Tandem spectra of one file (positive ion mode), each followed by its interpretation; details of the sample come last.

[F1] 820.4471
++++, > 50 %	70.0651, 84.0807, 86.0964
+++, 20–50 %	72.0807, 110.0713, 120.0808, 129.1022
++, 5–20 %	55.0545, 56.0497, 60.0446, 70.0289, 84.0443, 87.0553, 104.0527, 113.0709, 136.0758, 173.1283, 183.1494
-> Fragments with one fitting formula: 173.1283 C8H17N2O2+, 136.0758 C8H10NO+, 129.1022 C6H13N2O+, 120.0808 C8H10N+, 113.0709 C5H9N2O+, 110.0713 C5H8N3+, 87.0553 C3H7N2O+, 86.0964 C5H12N+, 84.0807 C5H10N+, 84.0443 C4H6NO+, 72.0807 C4H10N+, 70.0651 C4H8N+, 70.0289 C3H4NO+, 60.0446 C2H6NO+, 56.0497 C3H6N+, 55.0545 C4H7+. Formula: undetermined. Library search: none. tR 4.6 min.

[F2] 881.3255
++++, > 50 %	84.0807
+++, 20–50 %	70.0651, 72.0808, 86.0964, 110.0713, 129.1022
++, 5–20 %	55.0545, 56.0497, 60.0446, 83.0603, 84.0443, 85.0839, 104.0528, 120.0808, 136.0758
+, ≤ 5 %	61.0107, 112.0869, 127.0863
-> Fragments with one fitting formula: 136.0758 C8H10NO+, 129.1022 C6H13N2O+, 120.0808 C8H10N+, 110.0713 C5H8N3+, 86.0964 C5H12N+, 84.0807 C5H10N+, 84.0443 C4H6NO+, 83.0603 C4H7N2+, 72.0808 C4H10N+, 70.0651 C4H8N+, 60.0446 C2H6NO+, 56.0497 C3H6N+, 55.0545 C4H7+. Formula: undetermined. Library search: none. tR 4.7 min.

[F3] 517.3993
++++, > 50 %	448.3410 [C27H46NO4+ (C4H7N lost)], 517.3992 [precursor]
++, 5–20 %	67.0541 [C5H7+], 81.0696 [C6H9+], 84.0807 [C5H10N+], 95.0855 [C7H11+]
+, ≤ 5 %	70.0651 [C4H8N+], 85.0646 [C5H9O+]
-> Best ion formula, uncertain: C31H53N2O4+. tR 4.8 min.

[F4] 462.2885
++++, > 50 %	150.0583 [C5H12NO2S+]
+++, 20–50 %	56.0497 [C3H6N+], 104.0528 [C4H10NS+], 133.0318 [C5H9O2S+]
++, 5–20 %	55.0545 [C4H7+], 61.0108 [C2H5S+], 97.1011 [C7H13+], 102.0550 [C4H8NO2+], 125.0958 [C8H13O+], 189.1115 [C9H17O4+]
+, ≤ 5 %	71.0856 [C5H11+]
-> Best ion formula, uncertain: C23H44NO6S+. tR 4.6 min.

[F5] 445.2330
++++, > 50 %	72.0807 [C4H10N+], 137.0596 [C8H9O2+], 250.1434 [C14H20NO3+]
+++, 20–50 %	267.1699 [C14H23N2O3+], 445.2325 [precursor]
++, 5–20 %	179.0701 [C10H11O3+]
-> [M+H]+ of C24H32N2O6; best candidate, uncertain: JBIR-94, COc1cc(CCC(=O)NCCCCNC(=O)CCc2ccc(O)c(OC)c2)ccc1O. Likely class: Phenols. tR 4.6 min.
Possible structures for C24H32N2O6 [M+H]+ (probability): JBIR-94, COc1cc(CCC(=O)NCCCCNC(=O)CCc2ccc(O)c(OC)c2)ccc1O 69%; none of these 31%

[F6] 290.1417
++++, > 50 %	290.1415 [precursor]
+++, 20–50 %	109.1010 [C8H13+], 273.1143 [C13H21O4S+ (NH3 lost)]
++, 5–20 %	56.0497 [C3H6N+], 58.9952 [C2H3S+], 67.0544 [C5H7+], 76.0215 [C2H6NS+], 81.0697 [C6H9+], 86.0058 [C3H4NS+], 91.0542 [C7H7+], 93.0697 [C7H9+], 97.0105 [C5H5S+], 107.0856 [C8H11+], 122.0269 [C3H8NO2S+], 132.0116 [C4H6NO2S+], 154.1225 [C9H16NO+], 212.1098 [C11H18NOS+ (C2H6O3 lost)], 258.1156 [C12H20NO3S+ (CH4O lost)]
-> C13H24NO4S+; most likely C13H23NO4S as [M+H]+. No structure assigned. This scan alone may not settle the call. tR 4.8 min.
Possible structures for C13H23NO4S [M+H]+ (probability): COC(=O)CCCCCCCC1NC(C(=O)O)CS1 (in silico) 17%; none of these 83%

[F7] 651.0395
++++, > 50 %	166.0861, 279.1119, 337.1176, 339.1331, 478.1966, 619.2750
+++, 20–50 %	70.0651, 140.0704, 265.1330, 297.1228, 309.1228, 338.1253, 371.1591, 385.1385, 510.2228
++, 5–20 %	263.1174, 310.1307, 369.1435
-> Fragments with one fitting formula: 140.0704 C7H10NO2+, 70.0651 C4H8N+. Formula: undetermined. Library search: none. tR 4.6 min.

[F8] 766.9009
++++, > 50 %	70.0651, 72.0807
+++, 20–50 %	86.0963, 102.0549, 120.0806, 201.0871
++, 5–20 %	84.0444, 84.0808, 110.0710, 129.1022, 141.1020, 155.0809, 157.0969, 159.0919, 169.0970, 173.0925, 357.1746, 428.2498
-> Fragments with one fitting formula: 169.0970 C8H13N2O2+, 159.0919 C10H11N2+, 157.0969 C7H13N2O2+, 141.1020 C7H13N2O+, 129.1022 C6H13N2O+, 120.0806 C8H10N+, 110.0710 C5H8N3+, 102.0549 C4H8NO2+, 86.0963 C5H12N+, 84.0808 C5H10N+, 84.0444 C4H6NO+, 72.0807 C4H10N+, 70.0651 C4H8N+. Formula: undetermined. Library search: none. tR 4.6 min.

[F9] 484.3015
++++, > 50 %	110.0712 [C5H8N3+], 484.3014 [precursor]
+++, 20–50 %	126.0219, 156.0765 [C6H10N3O2+]
++, 5–20 %	67.0541 [C5H7+], 81.0698 [C6H9+], 83.0603 [C4H7N2+], 93.0699 [C7H9+], 95.0603 [C5H7N2+], 95.0855 [C7H11+], 105.0696 [C8H9+], 109.1009 [C8H13+], 121.1011 [C9H13+], 159.1169 [C12H15+], 199.1482 [C15H19+], 323.2368 [C23H31O+], 438.2951 [C23H40N3O5+ (CH2O2 lost)], 466.2605
-> C24H42N3O7+; most likely C24H41N3O7 as [M+H]+. No structure assigned. This scan alone may not settle the call. tR 4.7 min.

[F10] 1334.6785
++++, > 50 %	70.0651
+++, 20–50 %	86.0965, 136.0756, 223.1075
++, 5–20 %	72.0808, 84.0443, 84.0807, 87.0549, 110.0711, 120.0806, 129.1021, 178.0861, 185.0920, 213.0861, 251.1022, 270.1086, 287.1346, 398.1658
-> Fragments with one fitting formula: 136.0756 C8H10NO+, 129.1021 C6H13N2O+, 120.0806 C8H10N+, 110.0711 C5H8N3+, 87.0549 C3H7N2O+, 86.0965 C5H12N+, 84.0807 C5H10N+, 84.0443 C4H6NO+, 72.0808 C4H10N+, 70.0651 C4H8N+. Formula: undetermined. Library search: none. tR 4.7 min.

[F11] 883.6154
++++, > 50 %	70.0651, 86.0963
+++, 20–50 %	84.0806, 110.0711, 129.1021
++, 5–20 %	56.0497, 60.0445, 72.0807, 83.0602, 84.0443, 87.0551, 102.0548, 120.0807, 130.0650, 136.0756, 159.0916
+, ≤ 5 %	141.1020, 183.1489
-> Fragments with one fitting formula: 159.0916 C10H11N2+, 136.0756 C8H10NO+, 130.0650 C9H8N+, 129.1021 C6H13N2O+, 120.0807 C8H10N+, 110.0711 C5H8N3+, 102.0548 C4H8NO2+, 87.0551 C3H7N2O+, 86.0963 C5H12N+, 84.0806 C5H10N+, 84.0443 C4H6NO+, 83.0602 C4H7N2+, 72.0807 C4H10N+, 70.0651 C4H8N+, 60.0445 C2H6NO+, 56.0497 C3H6N+. Formula: undetermined. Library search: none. tR 4.8 min.

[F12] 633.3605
++++, > 50 %	70.0651 [C4H8N+], 120.0807 [C8H10N+]
+++, 20–50 %	316.1864 [C14H26N3O5+]
++, 5–20 %	72.0807 [C4H10N+], 86.0963 [C5H12N+], 143.1178 [C7H15N2O+], 157.0971 [C7H13N2O2+], 171.1126 [C8H15N2O2+], 185.0917 [C8H13N2O3+], 219.1333 [C9H19N2O4+], 463.2539 [C23H35N4O6+]
-> C31H49N6O8+; most likely C31H48N6O8 as [M+H]+. No structure assigned. tR 4.6 min.
Possible structures for C31H48N6O8 [M+H]+ (probability): CCC(C)C(NC(=O)C(CO)NC(=O)C1CCCN1C(=O)C(Cc1ccccc1)NC(=O)C(NC(=O)C(C)N)C(C)C)C(=O)O 10%; CC(C)CC(NC(=O)C(CO)NC(=O)C1CCCN1C(=O)C(Cc1ccccc1)NC(=O)C(NC(=O)C(C)N)C(C)C)C(=O)O (in silico) 4%; none of these 86%

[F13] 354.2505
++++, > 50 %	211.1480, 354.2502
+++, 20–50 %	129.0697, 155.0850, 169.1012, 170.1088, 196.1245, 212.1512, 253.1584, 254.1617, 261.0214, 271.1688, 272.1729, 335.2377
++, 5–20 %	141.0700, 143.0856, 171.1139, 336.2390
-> Composition C24H33O2+; not identified further. Likely class: Steroids and steroid derivatives. The selected precursor is its M+1 isotope peak. tR 4.8 min.

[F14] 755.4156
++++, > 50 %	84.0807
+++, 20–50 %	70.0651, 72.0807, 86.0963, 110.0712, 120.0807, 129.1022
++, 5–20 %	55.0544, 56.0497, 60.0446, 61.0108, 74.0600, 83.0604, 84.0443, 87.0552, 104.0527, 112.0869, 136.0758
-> Fragments with one fitting formula: 136.0758 C8H10NO+, 129.1022 C6H13N2O+, 120.0807 C8H10N+, 112.0869 C5H10N3+, 110.0712 C5H8N3+, 87.0552 C3H7N2O+, 86.0963 C5H12N+, 84.0807 C5H10N+, 84.0443 C4H6NO+, 83.0604 C4H7N2+, 74.0600 C3H8NO+, 72.0807 C4H10N+, 70.0651 C4H8N+, 60.0446 C2H6NO+, 56.0497 C3H6N+, 55.0544 C4H7+. Ranked ion formulas (unconfirmed): C47H55N4O5+ 0.09. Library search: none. tR 4.7 min.

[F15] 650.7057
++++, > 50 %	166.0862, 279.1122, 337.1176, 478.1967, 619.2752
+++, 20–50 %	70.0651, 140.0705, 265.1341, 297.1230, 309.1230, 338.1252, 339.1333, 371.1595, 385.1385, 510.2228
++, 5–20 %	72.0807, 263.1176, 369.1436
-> Fragments with one fitting formula: 140.0705 C7H10NO2+, 72.0807 C4H10N+, 70.0651 C4H8N+. Formula: undetermined. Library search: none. tR 4.6 min.

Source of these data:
Source: Mus musculus
Instrument: Q Exactive
Study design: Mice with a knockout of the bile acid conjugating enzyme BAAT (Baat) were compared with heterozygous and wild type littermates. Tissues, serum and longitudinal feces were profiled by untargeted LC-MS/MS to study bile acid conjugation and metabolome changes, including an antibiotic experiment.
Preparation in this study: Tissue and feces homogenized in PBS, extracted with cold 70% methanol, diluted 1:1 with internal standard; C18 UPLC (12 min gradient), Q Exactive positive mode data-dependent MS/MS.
Extract: 70% methanol
Material: cecum
Study: BAAT knockout mouse metabolome
Tags: Mouse, bile acid, BAAT
